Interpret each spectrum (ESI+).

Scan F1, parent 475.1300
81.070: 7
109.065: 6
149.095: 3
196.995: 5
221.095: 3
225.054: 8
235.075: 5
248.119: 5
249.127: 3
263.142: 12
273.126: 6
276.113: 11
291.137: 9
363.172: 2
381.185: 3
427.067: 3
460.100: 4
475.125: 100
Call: Small ions: 109.065 C7H9O+, 81.070 C6H9+. tR 11.4 min.

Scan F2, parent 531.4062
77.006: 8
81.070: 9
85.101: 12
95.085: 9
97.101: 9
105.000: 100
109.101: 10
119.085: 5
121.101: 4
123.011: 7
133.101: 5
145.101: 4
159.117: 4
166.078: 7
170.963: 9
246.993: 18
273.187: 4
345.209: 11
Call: Fragment formulas: 345.209 C18H33O4S+, 109.101 C8H13+, 105.000 C3H5O2S+, 95.085 C7H11+, 85.101 C6H13+, 81.070 C6H9+. [M+H]+ of C30H58O5S; probably CCCCCCCCCCCCOC(=O)CCSCCC(=O)OCCCCCCC(O)CCCCC or a near isomer. tR 11.2 min.
Chance of each structure for C30H58O5S [M+H]+: Didodecyl 3,3'-sulphinylbispropionate, CCCCCCCCCCCCOC(=O)CC[S+]([O-])CCC(=O)OCCCCCCCCCCCC (0.24) | CCCCCCCCCCCCOC(=O)CCSCCC(=O)OCCCCCCCCCCCCO (in silico) (0.09) | CCCCCCCCCCCCOC(=O)CCSCCC(=O)OCCCCCCC(O)CCCCC (0.06) | CCCCCCCCCCCCOC(=O)CCSCC(O)C(=O)OCCCCCCCCCCCC (0.05) | CCCCCCCCCCCCOC(=O)CCSCCC(OCCCCCCCCCCCC)=[O+][O-] (0.04) | not listed (0.52)

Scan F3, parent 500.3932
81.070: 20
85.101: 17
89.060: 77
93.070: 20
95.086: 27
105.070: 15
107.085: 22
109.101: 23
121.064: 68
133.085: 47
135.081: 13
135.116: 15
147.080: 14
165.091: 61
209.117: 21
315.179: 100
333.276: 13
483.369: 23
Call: Peaks explained: 315.179 C16H27O6+, 165.091 C10H13O2+, 121.064 C8H9O+, 109.101 C8H13+, 107.085 C8H11+, 95.086 C7H11+. Ion formula probably C28H54NO6+. tR 11.2 min.

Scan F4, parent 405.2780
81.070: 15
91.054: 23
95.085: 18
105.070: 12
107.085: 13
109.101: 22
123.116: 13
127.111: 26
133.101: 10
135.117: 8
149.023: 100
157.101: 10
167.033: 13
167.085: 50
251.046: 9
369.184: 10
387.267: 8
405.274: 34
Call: Assigned ions: 167.085 C13H11+, 127.111 C8H15O+, 91.054 C7H7+. Ion formula probably C28H37O2+. tR 11.2 min.

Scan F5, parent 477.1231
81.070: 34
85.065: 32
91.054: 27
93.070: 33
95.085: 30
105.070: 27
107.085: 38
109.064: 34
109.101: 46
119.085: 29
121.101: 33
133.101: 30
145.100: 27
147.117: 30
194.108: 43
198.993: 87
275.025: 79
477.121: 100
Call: Small ions: 109.101 C8H13+, 109.064 C7H9O+, 107.085 C8H11+, 93.070 C7H9+, 81.070 C6H9+. tR 10.9 min.

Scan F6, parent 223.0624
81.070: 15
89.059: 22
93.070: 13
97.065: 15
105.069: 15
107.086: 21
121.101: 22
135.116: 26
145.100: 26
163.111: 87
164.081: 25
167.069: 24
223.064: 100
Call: Small ions: 107.086 C8H11+, 105.069 C8H9+, 97.065 C6H9O+, 89.059 C4H9O2+, 81.070 C6H9+. tR 11.2 min.

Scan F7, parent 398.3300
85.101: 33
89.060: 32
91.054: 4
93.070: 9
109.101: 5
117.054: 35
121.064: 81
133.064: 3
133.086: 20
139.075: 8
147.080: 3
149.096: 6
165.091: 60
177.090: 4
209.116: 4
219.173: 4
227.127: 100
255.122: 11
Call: Small ions: 121.064 C8H9O+, 117.054 C5H9O3+, 93.070 C7H9+, 89.060 C4H9O2+, 85.101 C6H13+. tR 11.0 min.

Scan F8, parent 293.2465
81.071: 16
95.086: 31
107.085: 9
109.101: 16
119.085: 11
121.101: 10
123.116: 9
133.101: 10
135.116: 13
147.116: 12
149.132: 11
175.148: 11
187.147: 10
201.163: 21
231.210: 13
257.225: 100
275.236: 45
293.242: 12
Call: Peaks explained: 275.236 C19H31O+, 257.225 C19H29+, 231.210 C17H27+, 109.101 C8H13+. Likely formula C19H32O2 ([M+H]+, ion C19H33O2+). tR 10.8 min.
